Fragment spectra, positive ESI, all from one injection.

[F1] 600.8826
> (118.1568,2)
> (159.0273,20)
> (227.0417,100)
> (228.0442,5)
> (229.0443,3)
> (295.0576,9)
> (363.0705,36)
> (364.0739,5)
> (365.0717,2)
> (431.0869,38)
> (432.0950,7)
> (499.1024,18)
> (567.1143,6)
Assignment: Likely inorganic or metal-containing ion. A better scan would help confirm this. (p = 0.75). Eluted at 787 s.

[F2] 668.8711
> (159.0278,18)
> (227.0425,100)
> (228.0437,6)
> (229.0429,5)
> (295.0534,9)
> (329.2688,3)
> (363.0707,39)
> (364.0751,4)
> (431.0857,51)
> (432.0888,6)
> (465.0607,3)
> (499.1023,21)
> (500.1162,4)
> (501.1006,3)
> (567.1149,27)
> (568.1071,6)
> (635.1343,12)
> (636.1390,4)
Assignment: Likely inorganic or metal-containing ion. A better scan would help confirm this. (p = 0.73). Eluted at 787 s.

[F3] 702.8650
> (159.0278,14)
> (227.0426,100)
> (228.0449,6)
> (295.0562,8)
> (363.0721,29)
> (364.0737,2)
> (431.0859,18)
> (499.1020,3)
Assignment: Probably not a sample metabolite as such: salt cluster ion, C7H14O21P2Na9+. A better scan would help confirm this. (p = 0.70). Eluted at 786 s.

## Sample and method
Source given for the study: Scleractinia
Instrument: maXis
Study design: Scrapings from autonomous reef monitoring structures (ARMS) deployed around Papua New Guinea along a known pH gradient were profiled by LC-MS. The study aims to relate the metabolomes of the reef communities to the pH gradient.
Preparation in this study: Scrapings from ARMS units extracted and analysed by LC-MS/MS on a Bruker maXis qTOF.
Method: maXis qTOF LC-MS
Material: ARMS unit scrapings
Setting: coral reef with pH gradient, Papua New Guinea
Project: Papua New Guinea pH gradient ARMS
